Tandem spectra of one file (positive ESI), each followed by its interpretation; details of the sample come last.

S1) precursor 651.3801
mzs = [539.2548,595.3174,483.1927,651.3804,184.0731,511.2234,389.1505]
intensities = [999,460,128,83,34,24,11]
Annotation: Mass differences fit C4H8 to 595.3174. Candidate ion formulas, none certain: C39H56O6P+, score 0.11. Observed at 2547 s.

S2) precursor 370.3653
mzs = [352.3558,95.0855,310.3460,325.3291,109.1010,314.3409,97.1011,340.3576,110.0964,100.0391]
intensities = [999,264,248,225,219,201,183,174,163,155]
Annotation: Mass differences fit H2O to 352.3558, CH2O to 340.3576, C2H4O2 to 310.3460. Best ion formula, uncertain: C23H48NO2+. A better scan would help confirm this. Observed at 2363 s.

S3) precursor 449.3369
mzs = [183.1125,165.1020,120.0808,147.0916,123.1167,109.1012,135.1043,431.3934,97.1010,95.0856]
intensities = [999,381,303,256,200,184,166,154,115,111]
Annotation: By mass alone: 97.1010 C7H13+, 95.0856 C7H11+. Candidate ion formulas, none certain: C26H45N2O4+, score 0.17. Observed at 2557 s.

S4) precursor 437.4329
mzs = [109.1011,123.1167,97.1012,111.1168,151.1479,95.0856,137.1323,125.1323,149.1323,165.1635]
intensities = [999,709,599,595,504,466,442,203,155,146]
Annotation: Main product ions: 123.1167 C9H15+, 109.1011 C8H13+, 97.1012 C7H13+. Ion C29H57O2+, likely [M+H]+ of C29H56O2; structure open. Observed at 2426 s.

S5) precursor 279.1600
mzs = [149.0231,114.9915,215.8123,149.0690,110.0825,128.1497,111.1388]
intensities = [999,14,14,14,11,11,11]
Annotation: Best ion formula, uncertain: C16H23O4+. Likely class: Benzene and substituted derivatives. Observed at 2462 s.
Structure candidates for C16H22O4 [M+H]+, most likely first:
- Dibutyl phthalate, CCCCOC(=O)c1ccccc1C(=O)OCCCC: 18%
- Octyl hydrogen phthalate, CCCCCCCCOC(=O)c1ccccc1C(=O)O: 3%
- Diisobutyl phthalate, CC(C)COC(=O)c1ccccc1C(=O)OCC(C)C: 3%
- other: 76%

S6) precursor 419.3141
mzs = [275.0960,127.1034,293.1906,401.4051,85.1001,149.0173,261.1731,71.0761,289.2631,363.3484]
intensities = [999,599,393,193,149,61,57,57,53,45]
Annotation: The ion is C26H43O4+. A better scan would help confirm this. Some main peaks are unassigned, so the spectrum may be mixed. Observed at 2507 s.

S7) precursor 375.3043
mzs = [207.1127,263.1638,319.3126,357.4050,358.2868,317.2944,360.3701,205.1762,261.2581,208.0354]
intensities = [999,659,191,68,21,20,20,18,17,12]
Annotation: Best ion formula, uncertain: C28H39+. A better scan would help confirm this. Some main peaks are unassigned, so the spectrum may be mixed. Observed at 2322 s.

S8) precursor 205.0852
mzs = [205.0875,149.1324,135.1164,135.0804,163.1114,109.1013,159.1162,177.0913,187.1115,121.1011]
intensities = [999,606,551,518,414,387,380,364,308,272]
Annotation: Mass differences fit CO to 177.0913. Assigned ions: 177.0913 C11H13O2+, 135.0804 C9H11O+. The ion is C12H13O3+. Observed at 2401 s.

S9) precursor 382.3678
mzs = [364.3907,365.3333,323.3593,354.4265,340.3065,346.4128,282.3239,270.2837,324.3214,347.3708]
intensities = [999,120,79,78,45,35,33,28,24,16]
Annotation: The ion is C24H48NO2+. A better scan would help confirm this. Some main peaks are unassigned, so the spectrum may be mixed. Observed at 2331 s.

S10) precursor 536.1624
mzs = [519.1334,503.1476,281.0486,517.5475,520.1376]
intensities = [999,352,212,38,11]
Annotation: Reads as siloxane background ion. A better scan would help confirm this. Observed at 2446 s.

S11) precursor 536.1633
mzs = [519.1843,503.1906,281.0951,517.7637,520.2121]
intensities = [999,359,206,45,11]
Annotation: Reads as siloxane background ion. A better scan would help confirm this. Observed at 2313 s.

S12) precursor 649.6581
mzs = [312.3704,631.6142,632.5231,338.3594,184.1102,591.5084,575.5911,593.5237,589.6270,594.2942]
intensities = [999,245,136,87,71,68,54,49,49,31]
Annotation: Best ion formula, uncertain: C42H85N2O2+. A better scan would help confirm this. Some main peaks are unassigned, so the spectrum may be mixed. Observed at 2510 s.

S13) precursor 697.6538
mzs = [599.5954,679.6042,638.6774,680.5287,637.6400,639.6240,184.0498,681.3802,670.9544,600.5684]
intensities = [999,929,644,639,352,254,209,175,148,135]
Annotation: Best ion formula, uncertain: C44H86N2NaO2+. Another ion of the same compound would help confirm this. Observed at 2443 s.

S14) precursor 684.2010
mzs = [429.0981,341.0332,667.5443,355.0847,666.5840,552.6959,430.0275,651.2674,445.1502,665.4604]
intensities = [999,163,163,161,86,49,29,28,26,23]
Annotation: Reads as siloxane background ion. A better scan would help confirm this. Observed at 2327 s.

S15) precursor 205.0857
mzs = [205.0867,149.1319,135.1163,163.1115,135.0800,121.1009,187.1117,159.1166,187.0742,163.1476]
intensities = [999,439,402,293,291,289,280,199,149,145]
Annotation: Mass differences fit H2O to 187.0742. Main product ions: 135.0800 C9H11O+, 121.1009 C9H13+. The ion is C12H13O3+. Observed at 2338 s.

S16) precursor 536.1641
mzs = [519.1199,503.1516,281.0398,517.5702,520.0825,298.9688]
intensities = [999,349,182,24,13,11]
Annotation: Reads as siloxane background ion. A better scan would help confirm this. Observed at 2509 s.

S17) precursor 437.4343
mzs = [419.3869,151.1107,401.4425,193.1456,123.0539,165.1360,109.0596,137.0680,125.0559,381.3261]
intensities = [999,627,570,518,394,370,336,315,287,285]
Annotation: Best ion formula, uncertain: C29H57O2+. A better scan would help confirm this. Some main peaks are unassigned, so the spectrum may be mixed. Observed at 2556 s.

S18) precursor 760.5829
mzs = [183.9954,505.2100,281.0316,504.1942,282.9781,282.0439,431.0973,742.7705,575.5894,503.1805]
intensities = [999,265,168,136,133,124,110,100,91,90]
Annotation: A weak lead: PC 34:1, C42H82NO8P, [M+H]+. Observed at 2502 s.

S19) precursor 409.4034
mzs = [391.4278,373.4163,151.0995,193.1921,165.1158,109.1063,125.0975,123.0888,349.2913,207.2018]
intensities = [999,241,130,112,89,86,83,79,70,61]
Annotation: The ion is C27H53O2+. A better scan would help confirm this. Some main peaks are unassigned, so the spectrum may be mixed. Observed at 2352 s.

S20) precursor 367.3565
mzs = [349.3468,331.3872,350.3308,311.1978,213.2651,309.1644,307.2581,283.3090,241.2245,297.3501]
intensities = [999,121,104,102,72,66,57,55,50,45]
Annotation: Mass differences fit H2O to 349.3468. Fragments: 349.3468 C24H45O+, 297.3501 C21H45+. A weak lead: FA 24:1, C24H46O2, [M+H]+. Observed at 2544 s.

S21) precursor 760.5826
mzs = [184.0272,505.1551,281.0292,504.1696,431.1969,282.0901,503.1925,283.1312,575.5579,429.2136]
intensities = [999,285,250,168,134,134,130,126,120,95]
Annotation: Best ion formula, uncertain: C42H83NO8P+. Observed at 2285 s.

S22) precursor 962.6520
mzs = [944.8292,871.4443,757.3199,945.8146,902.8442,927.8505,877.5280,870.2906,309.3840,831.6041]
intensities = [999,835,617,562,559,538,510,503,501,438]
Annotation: Best ion formula, uncertain: C58H94NO6P2+. Another ion of the same compound would help confirm this. Some main peaks are unassigned, so the spectrum may be mixed. Observed at 2417 s.

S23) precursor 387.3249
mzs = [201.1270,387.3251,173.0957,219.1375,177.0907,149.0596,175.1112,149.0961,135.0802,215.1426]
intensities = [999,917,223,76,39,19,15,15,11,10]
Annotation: Best ion formula, uncertain: C24H44NaO2+. Another ion of the same compound would help confirm this. Observed at 2418 s.

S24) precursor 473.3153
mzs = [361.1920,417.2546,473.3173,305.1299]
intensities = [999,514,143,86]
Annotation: Mass differences fit C4H8 to 417.2546. Fragments: 417.2546 C25H38O3P+, 361.1920 C21H30O3P+, 305.1299 C17H22O3P+. Ion C29H46O3P+, likely [M+H]+ of C29H45O3P; structure open. Likely class: Benzene and substituted derivatives. Observed at 2448 s.
Structure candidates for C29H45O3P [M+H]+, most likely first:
- CC(C)(C)c1ccc(OP(C)(=O)Oc2ccc(C(C)(C)C)cc2C(C)(C)C)c(C(C)(C)C)c1: 30%
- bis(2,4-ditert-butylphenyl) methyl phosphite, COP(Oc1ccc(C(C)(C)C)cc1C(C)(C)C)Oc1ccc(C(C)(C)C)cc1C(C)(C)C: 11%
- Cc1cc(C(C)(C)C)c(OP(O)Oc2ccc(C(C)(C)C)cc2C(C)(C)C)c(C(C)(C)C)c1: 4%
- Cc1cc(C(C)(C)C)cc(C(C)(C)C)c1OP(O)Oc1ccc(C(C)(C)C)cc1C(C)(C)C: 3%
- other: 52%

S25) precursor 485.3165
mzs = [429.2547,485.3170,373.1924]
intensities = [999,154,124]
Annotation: Mass differences fit C4H8 to 429.2547. Assigned ions: 429.2547 C26H38O3P+, 373.1924 C22H30O3P+. Best ion formula, uncertain: C30H46O3P+. Likely class: Benzene and substituted derivatives. Observed at 2356 s.

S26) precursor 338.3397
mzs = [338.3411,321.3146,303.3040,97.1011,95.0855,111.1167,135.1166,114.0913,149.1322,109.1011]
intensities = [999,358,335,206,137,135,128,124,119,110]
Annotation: Mass differences fit NH3 to 321.3146, H2O + NH3 to 303.3040. Assigned ions: 321.3146 C22H41O+, 303.3040 C22H39+, 135.1166 C10H15+, 111.1167 C8H15+, 97.1011 C7H13+, 95.0855 C7H11+. A weak lead: FA 22:1 amide, C22H43NO, [M+H]+. Observed at 2485 s.

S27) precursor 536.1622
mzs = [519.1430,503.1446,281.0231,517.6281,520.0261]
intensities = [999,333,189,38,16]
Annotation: Reads as siloxane background ion. A better scan would help confirm this. Observed at 2379 s.

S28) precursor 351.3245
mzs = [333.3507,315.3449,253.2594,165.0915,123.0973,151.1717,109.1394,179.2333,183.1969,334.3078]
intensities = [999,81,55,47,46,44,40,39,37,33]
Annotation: The ion is C23H43O2+. A better scan would help confirm this. Some main peaks are unassigned, so the spectrum may be mixed. Observed at 2289 s.

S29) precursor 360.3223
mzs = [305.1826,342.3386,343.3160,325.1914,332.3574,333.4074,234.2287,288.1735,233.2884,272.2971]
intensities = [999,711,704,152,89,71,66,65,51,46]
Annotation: Best ion formula, uncertain: C22H43NNaO+. Another ion of the same compound would help confirm this. Observed at 2495 s.

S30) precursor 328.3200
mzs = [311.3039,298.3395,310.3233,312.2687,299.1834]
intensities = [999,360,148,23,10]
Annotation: Best ion formula, uncertain: C20H42NO2+. Some main peaks are unassigned, so the spectrum may be mixed. Observed at 2292 s.

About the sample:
Species: Homo sapiens
Mass spectrometer: LTQ Orbitrap Velos
Study design: Lipidomics of primary human lung fibroblasts infected with recombinant MERS coronavirus (icMERS-CoV) or mock-infected, sampled over a 0 to 48 h time course. The design aims to capture host lipid responses to infection.
This injection: method: lipidomics LC-MS/MS, HSST3 column, positive mode; material: primary lung fibroblasts; treatment: icMERS-CoV infection; time: 24 h
Title: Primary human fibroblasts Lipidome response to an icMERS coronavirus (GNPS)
